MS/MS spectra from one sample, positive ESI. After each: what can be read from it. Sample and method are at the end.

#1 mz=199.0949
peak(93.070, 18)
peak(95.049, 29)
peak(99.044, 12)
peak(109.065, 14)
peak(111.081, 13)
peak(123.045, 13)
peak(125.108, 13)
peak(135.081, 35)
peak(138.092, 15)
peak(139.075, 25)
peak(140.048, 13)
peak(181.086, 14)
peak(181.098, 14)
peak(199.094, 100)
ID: Low-mass fragments fit 135.081 C9H11O+, 125.108 C7H13N2+, 111.081 C7H11O+, 99.044 C5H7O2+, 95.049 C6H7O+, 93.070 C7H9+. tR 0.4 min.

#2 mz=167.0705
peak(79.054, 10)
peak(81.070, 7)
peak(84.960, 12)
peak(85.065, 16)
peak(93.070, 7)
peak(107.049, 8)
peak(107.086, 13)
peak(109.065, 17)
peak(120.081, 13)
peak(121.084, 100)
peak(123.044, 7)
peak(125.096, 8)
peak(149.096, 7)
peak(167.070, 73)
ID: Low-mass fragments fit 123.044 C7H7O2+, 109.065 C7H9O+, 107.086 C8H11+, 107.049 C7H7O+, 93.070 C7H9+, 85.065 C5H9O+, 81.070 C6H9+, 79.054 C6H7+. tR 0.4 min.

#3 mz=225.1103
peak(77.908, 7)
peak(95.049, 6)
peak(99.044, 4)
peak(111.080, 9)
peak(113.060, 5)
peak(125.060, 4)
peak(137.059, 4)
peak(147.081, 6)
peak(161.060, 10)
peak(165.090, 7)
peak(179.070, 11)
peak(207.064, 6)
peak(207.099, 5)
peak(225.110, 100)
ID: Best ion formula, uncertain: C10H18NaO4+. May be an in-source fragment. tR 0.8 min.
Annotated peaks: 95.049 C6H7O+; 99.044 C5H7O2+; 111.080 C7H11O+; 113.060 C6H9O2+; 125.060 C7H9O2+; 147.081 C10H11O+ (loss of H7NaO3); 165.090 C10H13O2+ (loss of H5NaO2); 207.099 C10H16NaO3+ (loss of H2O); 225.110 precursor

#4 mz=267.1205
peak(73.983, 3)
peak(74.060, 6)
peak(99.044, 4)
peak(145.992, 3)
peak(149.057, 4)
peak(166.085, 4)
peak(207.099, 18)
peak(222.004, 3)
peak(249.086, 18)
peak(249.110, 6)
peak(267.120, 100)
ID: Best ion formula, uncertain: C12H20NaO5+. This scan alone may not settle the call. tR 0.9 min.

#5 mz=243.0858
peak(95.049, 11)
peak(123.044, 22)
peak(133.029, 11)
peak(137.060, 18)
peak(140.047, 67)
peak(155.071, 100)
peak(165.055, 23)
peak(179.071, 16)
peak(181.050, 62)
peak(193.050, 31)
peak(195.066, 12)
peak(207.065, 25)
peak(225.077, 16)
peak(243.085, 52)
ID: Losses from the precursor: 2 H2O to 207.065, CH2O2 + H2O to 179.071. Ranked ion formulas (unconfirmed): C11H15O6+, score 0.88. The first would be C11H14O6 as [M+H]+. Assuming C11H15O6+: assigned ions: 225.077 C11H13O5+, 207.065 C11H11O4+, 195.066 C10H11O4+, 193.050 C10H9O4+, 181.050 C9H9O4+, 179.071 C10H11O3+, 165.055 C9H9O3+, 155.071 C8H11O3+, 137.060 C8H9O2+, 133.029 C8H5O2+, 123.044 C7H7O2+, 95.049 C6H7O+. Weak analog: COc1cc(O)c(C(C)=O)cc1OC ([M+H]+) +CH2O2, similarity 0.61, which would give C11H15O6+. tR 0.9 min.

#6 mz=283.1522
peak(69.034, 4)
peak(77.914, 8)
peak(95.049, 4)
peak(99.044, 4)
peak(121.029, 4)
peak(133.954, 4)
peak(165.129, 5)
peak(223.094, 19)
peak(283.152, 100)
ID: Best ion formula, uncertain: C13H24NaO5+. This scan alone may not settle the call. tR 1.0 min.
Annotated peaks: 69.034 C4H5O+; 95.049 C6H7O+; 99.044 C5H7O2+; 121.029 C7H5O2+; 223.094 C10H16NaO4+ (loss of C3H8O); 283.152 precursor

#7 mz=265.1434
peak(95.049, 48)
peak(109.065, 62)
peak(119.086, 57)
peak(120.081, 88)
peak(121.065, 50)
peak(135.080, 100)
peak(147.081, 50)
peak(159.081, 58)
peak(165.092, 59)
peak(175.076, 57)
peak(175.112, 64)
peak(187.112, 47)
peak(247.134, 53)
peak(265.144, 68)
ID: Losses from the precursor: H2O to 247.134, C6H10O4 to 119.086. Low-mass fragments fit 165.092 C10H13O2+, 135.080 C9H11O+, 121.065 C8H9O+, 120.081 C8H10N+, 119.086 C9H11+, 109.065 C7H9O+, 95.049 C6H7O+. Possible markers: 120.081 (phenylalanine immonium). tR 1.2 min.

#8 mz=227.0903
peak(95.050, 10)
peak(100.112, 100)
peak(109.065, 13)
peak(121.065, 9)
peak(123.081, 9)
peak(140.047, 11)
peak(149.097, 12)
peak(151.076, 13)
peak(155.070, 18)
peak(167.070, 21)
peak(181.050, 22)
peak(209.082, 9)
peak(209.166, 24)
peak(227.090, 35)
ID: Losses from the precursor: C2H4O2 to 167.070. Low-mass fragments fit 155.070 C8H11O3+, 151.076 C9H11O2+, 121.065 C8H9O+, 109.065 C7H9O+, 95.050 C6H7O+. tR 1.3 min.

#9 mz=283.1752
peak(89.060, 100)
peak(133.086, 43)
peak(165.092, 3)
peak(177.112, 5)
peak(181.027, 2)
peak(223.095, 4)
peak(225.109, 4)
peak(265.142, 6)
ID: [M+H]+ of C12H26O7, probably Hexaethylene glycol, OCCOCCOCCOCCOCCOCCO. Class: Organooxygen compounds. tR 1.5 min.
Annotated peaks: 89.060 C4H9O2+ (piece *CCOCCO); 133.086 C6H13O3+ (piece *CCOCCOCCO); 177.112 C8H17O4+ (piece *CCOCCOCCOCCO)
Ranked candidates for C12H26O7 [M+H]+: Hexaethylene glycol, OCCOCCOCCOCCOCCOCCO (82%); not listed (18%)

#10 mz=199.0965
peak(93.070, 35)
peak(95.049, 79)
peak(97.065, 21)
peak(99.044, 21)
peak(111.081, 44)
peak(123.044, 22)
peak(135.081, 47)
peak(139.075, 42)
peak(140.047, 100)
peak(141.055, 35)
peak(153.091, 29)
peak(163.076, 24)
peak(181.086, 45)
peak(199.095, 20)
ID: C10H15O4+; most likely C10H14O4 as [M+H]+. No structure assigned. This scan alone may not settle the call. tR 1.6 min.
Annotated peaks: 93.070 C7H9+; 95.049 C6H7O+; 97.065 C6H9O+; 99.044 C5H7O2+; 111.081 C7H11O+ (loss of C3H4O3); 123.044 C7H7O2+ (loss of C3H8O2); 135.081 C9H11O+ (loss of CH2O2 + H2O); 139.075 C8H11O2+ (loss of C2H4O2); 140.047 C7H8O3+•; 141.055 C7H9O3+ (loss of C3H6O); 153.091 C9H13O2+ (loss of CH2O2); 163.076 C10H11O2+ (loss of 2 H2O); 181.086 C10H13O3+ (loss of H2O); 199.095 precursor

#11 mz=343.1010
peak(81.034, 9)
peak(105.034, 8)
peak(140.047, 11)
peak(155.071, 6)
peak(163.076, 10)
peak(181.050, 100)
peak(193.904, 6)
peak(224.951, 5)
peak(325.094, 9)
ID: [M+H-H2O]+ of C15H20O10; a weak lead is COc1cc(C(=O)OCC2OC(O)C(O)C(O)C2O)cc(OC)c1O or something close to it. Class: Tannins. tR 1.6 min.
Annotated peaks: 81.034 C5H5O+; 105.034 C7H5O+; 140.047 C7H8O3+•; 155.071 C8H11O3+; 163.076 C10H11O2+; 181.050 C9H9O4+
Ranked candidates for C15H20O10 [M+H-H2O]+: COc1cc(C(=O)OCC2OC(O)C(O)C(O)C2O)cc(OC)c1O (56%); Benzoic acid + 1O, 2MeO, O-Hex, COc1cc(C(=O)OC2OC(CO)C(O)C(O)C2O)cc(OC)c1O (5%); not listed (39%)

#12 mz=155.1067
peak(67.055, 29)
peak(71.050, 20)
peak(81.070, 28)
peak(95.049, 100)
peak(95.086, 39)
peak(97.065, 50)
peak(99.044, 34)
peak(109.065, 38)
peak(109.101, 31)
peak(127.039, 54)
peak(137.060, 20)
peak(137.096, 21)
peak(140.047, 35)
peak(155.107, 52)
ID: C9H15O2+; most likely C9H14O2 as [M+H]+. No structure assigned. tR 1.6 min.
Annotated peaks: 67.055 C5H7+ (loss of C4H8O2); 71.050 C4H7O+ (loss of C5H8O); 81.070 C6H9+ (loss of C3H6O2); 95.049 C6H7O+ (loss of C3H8O); 95.086 C7H11+ (loss of C2H4O2); 97.065 C6H9O+ (loss of C3H6O); 99.044 C5H7O2+ (loss of C4H8); 109.065 C7H9O+ (loss of C2H6O); 109.101 C8H13+ (loss of CH2O2); 137.096 C9H13O+ (loss of H2O); 155.107 precursor

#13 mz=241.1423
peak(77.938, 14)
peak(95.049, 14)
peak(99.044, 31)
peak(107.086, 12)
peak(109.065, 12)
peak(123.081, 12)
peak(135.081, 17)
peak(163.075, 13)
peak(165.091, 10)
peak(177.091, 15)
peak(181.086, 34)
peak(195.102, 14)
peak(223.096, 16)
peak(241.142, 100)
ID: Losses from the precursor: C2H6O to 195.102. Low-mass fragments fit 165.091 C10H13O2+, 135.081 C9H11O+, 109.065 C7H9O+, 107.086 C8H11+, 99.044 C5H7O2+, 95.049 C6H7O+. tR 1.7 min.

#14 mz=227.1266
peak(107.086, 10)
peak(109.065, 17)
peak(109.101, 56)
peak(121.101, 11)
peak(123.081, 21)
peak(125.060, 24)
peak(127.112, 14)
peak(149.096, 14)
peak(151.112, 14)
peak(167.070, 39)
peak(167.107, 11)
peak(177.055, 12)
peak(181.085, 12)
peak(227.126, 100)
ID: Losses from the precursor: C2H6O to 181.085. Low-mass fragments fit 167.107 C10H15O2+, 151.112 C10H15O+, 149.096 C10H13O+, 127.112 C8H15O+, 125.060 C7H9O2+, 121.101 C9H13+, 109.101 C8H13+, 109.065 C7H9O+, 107.086 C8H11+. tR 1.8 min.

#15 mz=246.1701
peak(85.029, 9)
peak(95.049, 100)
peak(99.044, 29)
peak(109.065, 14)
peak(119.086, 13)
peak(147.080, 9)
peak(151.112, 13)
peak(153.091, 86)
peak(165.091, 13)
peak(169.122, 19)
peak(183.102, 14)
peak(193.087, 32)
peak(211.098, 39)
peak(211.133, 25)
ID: C12H24NO4+; most likely C12H20O4 as [M+NH4]+. No structure assigned. This scan alone may not settle the call. tR 1.9 min.
Annotated peaks: 85.029 C4H5O2+; 95.049 C6H7O+; 99.044 C5H7O2+; 109.065 C7H9O+; 119.086 C9H11+; 147.080 C10H11O+ (loss of C2H13NO3); 151.112 C10H15O+ (loss of C2H9NO3); 153.091 C9H13O2+ (loss of C3H11NO2); 165.091 C10H13O2+ (loss of C2H11NO2); 169.122 C10H17O2+ (loss of C2H7NO2); 183.102 C10H15O3+ (loss of C2H9NO); 211.133 C12H19O3+ (loss of H2O + NH3)
Ranked candidates for C12H20O4 [M+NH4]+: CC(=O)CCC(=O)CCCCCCC(=O)O (in silico) (10%); not listed (90%)

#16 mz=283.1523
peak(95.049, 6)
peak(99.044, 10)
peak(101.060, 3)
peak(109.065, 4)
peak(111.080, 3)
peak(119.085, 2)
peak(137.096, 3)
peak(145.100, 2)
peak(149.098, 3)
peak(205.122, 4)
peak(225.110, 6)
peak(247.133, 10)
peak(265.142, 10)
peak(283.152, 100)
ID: C13H24NaO5+; most likely C13H24O5 as [M+Na]+. No structure assigned. This scan alone may not settle the call. tR 1.9 min.
Annotated peaks: 95.049 C6H7O+; 99.044 C5H7O2+; 101.060 C5H9O2+; 109.065 C7H9O+; 111.080 C7H11O+; 119.085 C9H11+; 137.096 C9H13O+; 205.122 C13H17O2+ (loss of H7NaO3); 225.110 C10H18NaO4+ (loss of C3H6O); 265.142 C13H22NaO4+ (loss of H2O); 283.152 precursor

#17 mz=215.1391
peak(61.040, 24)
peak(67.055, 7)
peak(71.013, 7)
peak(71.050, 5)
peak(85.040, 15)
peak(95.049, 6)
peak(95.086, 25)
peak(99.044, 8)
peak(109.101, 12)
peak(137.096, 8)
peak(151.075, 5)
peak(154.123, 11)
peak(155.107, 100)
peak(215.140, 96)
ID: Tentatively Dethiobiotin, CC1NC(=O)NC1CCCCCC(=O)O (C10H18N2O3, [M+H]+). tR 2.1 min.
Annotated peaks: 67.055 C5H7+; 71.013 C3H3O2+; 71.050 C4H7O+; 85.040 C3H5N2O+; 95.049 C6H7O+; 95.086 C7H11+; 99.044 C5H7O2+; 109.101 C8H13+; 137.096 C9H13O+ (loss of CH6N2O2); 151.075 C9H11O2+ (loss of CH8N2O); 154.123 C9H16NO+ (loss of CH3NO2); 155.107 C9H15O2+ (loss of CH4N2O); 215.140 precursor
Ranked candidates for C10H18N2O3 [M+H]+: Dethiobiotin, CC1NC(=O)NC1CCCCCC(=O)O (58%); not listed (42%)

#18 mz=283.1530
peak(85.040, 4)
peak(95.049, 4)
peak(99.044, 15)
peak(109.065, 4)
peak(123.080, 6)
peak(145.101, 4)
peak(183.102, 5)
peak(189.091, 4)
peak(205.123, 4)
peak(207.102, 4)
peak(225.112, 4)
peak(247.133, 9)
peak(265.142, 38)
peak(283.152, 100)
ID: Losses from the precursor: H2O to 265.142, 2 H2O to 247.133. Low-mass fragments fit 145.101 C11H13+, 109.065 C7H9O+, 99.044 C5H7O2+, 95.049 C6H7O+, 85.040 C3H5N2O+. tR 2.2 min.

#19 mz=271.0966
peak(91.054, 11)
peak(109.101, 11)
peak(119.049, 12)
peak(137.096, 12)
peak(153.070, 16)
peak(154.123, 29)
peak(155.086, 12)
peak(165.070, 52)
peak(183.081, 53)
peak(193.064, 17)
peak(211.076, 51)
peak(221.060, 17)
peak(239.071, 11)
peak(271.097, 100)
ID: [M+H]+ of C16H14O4; a weak lead is COc1cc(C=Cc2ccc(O)c(C=O)c2)ccc1O or something close to it. Class: Stilbenes. tR 2.4 min.
Annotated peaks: 91.054 C7H7+; 119.049 C8H7O+; 153.070 C12H9+; 155.086 C12H11+; 165.070 C13H9+; 183.081 C13H11O+ (loss of C3H4O3); 193.064 C14H9O+ (loss of C2H6O3); 211.076 C14H11O2+ (loss of C2H4O2); 221.060 C15H9O2+ (loss of CH6O2); 239.071 C15H11O3+ (loss of CH4O); 271.097 precursor
Ranked candidates for C16H14O4 [M+H]+: COc1cc(C=Cc2ccc(O)c(C=O)c2)ccc1O (12%); COc1cc(C=Cc2ccc(O)cc2)cc(C=O)c1O (in silico) (5%); not listed (83%)

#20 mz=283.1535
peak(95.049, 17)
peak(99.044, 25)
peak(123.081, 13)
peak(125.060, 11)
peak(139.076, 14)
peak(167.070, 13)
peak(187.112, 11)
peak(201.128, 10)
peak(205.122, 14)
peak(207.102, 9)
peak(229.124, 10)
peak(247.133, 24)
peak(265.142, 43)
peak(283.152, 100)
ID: Losses from the precursor: H2O to 265.142, 2 H2O to 247.133. Low-mass fragments fit 167.070 C9H11O3+, 139.076 C8H11O2+, 125.060 C7H9O2+, 99.044 C5H7O2+, 95.049 C6H7O+. tR 2.5 min.

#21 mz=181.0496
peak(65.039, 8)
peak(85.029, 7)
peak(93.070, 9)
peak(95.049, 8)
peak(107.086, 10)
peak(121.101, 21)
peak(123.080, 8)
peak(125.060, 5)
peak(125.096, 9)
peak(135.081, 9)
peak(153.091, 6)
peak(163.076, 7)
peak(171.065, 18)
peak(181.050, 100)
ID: Ion formula C9H9O4+; adduct and structure open. May be an in-source fragment. tR 2.5 min.

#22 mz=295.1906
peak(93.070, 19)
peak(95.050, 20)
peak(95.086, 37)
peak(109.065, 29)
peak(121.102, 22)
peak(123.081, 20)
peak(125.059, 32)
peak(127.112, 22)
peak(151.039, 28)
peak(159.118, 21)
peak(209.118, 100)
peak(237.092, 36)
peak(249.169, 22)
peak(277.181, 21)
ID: Best ion formula, uncertain: C17H27O4+. tR 2.7 min.
Annotated peaks: 93.070 C7H9+; 95.050 C6H7O+; 95.086 C7H11+; 109.065 C7H9O+; 121.102 C9H13+; 125.059 C7H9O2+; 127.112 C8H15O+; 151.039 C8H7O3+; 159.118 C12H15+; 209.118 C12H17O3+ (loss of C5H10O)

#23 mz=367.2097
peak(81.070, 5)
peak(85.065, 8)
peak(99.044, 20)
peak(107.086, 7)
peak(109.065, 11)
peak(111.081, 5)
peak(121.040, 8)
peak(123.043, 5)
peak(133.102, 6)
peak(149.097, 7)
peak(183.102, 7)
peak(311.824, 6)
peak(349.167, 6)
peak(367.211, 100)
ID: Best ion formula, uncertain: C18H32NaO6+. tR 2.8 min.
Annotated peaks: 81.070 C6H9+; 85.065 C5H9O+; 99.044 C5H7O2+; 107.086 C8H11+; 109.065 C7H9O+; 111.081 C7H11O+; 133.102 C10H13+; 149.097 C10H13O+; 183.102 C10H15O3+; 367.211 precursor

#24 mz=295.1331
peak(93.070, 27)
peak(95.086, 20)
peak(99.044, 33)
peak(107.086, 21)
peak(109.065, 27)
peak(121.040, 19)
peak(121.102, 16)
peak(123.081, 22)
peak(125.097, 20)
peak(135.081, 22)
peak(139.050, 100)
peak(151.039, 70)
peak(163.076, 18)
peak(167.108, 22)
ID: Ion formula C19H19O3+; adduct and structure open. Another ion of the same compound would help confirm this. tR 2.9 min.
Annotated peaks: 93.070 C7H9+; 95.086 C7H11+; 99.044 C5H7O2+; 107.086 C8H11+; 109.065 C7H9O+; 121.102 C9H13+; 125.097 C8H13O+; 135.081 C9H11O+; 151.039 C8H7O3+; 163.076 C10H11O2+

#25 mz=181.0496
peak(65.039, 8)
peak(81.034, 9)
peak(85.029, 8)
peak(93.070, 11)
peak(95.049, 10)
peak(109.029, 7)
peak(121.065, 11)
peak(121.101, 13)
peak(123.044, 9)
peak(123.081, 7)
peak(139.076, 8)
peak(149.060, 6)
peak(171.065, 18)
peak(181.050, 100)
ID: Ion formula C9H9O4+; adduct and structure open. tR 3.0 min.
Annotated peaks: 65.039 C5H5+; 81.034 C5H5O+; 85.029 C4H5O2+ (loss of C5H4O2); 93.070 C7H9+ (loss of C2O4); 95.049 C6H7O+ (loss of C3H2O3); 109.029 C6H5O2+ (loss of C3H4O2); 123.044 C7H7O2+ (loss of C2H2O2); 181.050 precursor

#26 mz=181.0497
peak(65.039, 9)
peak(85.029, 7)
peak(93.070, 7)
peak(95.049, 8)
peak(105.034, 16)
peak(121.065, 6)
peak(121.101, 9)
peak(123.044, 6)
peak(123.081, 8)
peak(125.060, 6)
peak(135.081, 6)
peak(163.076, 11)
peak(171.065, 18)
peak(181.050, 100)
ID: Ion formula C9H9O4+; adduct and structure open. tR 3.3 min.
Annotated peaks: 65.039 C5H5+; 85.029 C4H5O2+ (loss of C5H4O2); 93.070 C7H9+ (loss of C2O4); 95.049 C6H7O+ (loss of C3H2O3); 105.034 C7H5O+ (loss of C2H4O3); 123.044 C7H7O2+ (loss of C2H2O2); 125.060 C7H9O2+ (loss of C2O2); 181.050 precursor

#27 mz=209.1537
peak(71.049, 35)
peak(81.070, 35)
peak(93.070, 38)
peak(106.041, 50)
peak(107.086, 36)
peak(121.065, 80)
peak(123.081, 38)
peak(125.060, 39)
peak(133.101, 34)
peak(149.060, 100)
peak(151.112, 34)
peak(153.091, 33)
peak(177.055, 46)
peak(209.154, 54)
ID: C13H21O2+; most likely C13H20O2 as [M+H]+. No structure assigned. tR 3.4 min.
Annotated peaks: 71.049 C4H7O+; 81.070 C6H9+; 93.070 C7H9+; 106.041 C7H6O+•; 107.086 C8H11+; 121.065 C8H9O+ (loss of C5H12O); 125.060 C7H9O2+ (loss of C6H12); 133.101 C10H13+ (loss of C3H8O2); 151.112 C10H15O+ (loss of C3H6O); 153.091 C9H13O2+ (loss of C4H8); 209.154 precursor

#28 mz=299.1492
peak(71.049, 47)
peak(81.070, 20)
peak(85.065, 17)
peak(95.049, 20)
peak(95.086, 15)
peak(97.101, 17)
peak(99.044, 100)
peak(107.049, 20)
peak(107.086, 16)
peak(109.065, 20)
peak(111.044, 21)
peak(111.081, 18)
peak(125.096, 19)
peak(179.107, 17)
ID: C15H23O6+; most likely C15H22O6 as [M+H]+. No structure assigned. tR 3.4 min.
Annotated peaks: 71.049 C4H7O+; 81.070 C6H9+; 85.065 C5H9O+; 95.049 C6H7O+; 95.086 C7H11+; 97.101 C7H13+; 99.044 C5H7O2+; 107.049 C7H7O+; 107.086 C8H11+; 109.065 C7H9O+; 111.044 C6H7O2+; 111.081 C7H11O+; 125.096 C8H13O+; 179.107 C11H15O2+

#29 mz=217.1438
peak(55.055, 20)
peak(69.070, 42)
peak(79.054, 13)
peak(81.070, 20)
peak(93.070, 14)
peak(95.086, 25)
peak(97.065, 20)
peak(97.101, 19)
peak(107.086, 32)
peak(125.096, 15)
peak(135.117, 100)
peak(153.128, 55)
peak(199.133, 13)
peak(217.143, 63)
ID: [M+H]+ of C11H20O4, probably Undecanedioic acid, O=C(O)CCCCCCCCCC(=O)O. tR 3.7 min.
Annotated peaks: 55.055 C4H7+; 69.070 C5H9+; 79.054 C6H7+; 81.070 C6H9+; 93.070 C7H9+; 95.086 C7H11+; 97.065 C6H9O+; 97.101 C7H13+; 107.086 C8H11+; 125.096 C8H13O+ (loss of C3H8O3); 135.117 C10H15+ (loss of CH6O4); 153.128 C10H17O+ (loss of CH2O2 + H2O); 199.133 C11H19O3+ (loss of H2O); 217.143 precursor
Ranked candidates for C11H20O4 [M+H]+: Undecanedioic acid, O=C(O)CCCCCCCCCC(=O)O (87%); not listed (13%)

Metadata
Source: Homo sapiens
Mass spectrometer: Q Exactive
Material: skin swab
Study: Pharm vs Control Skin study
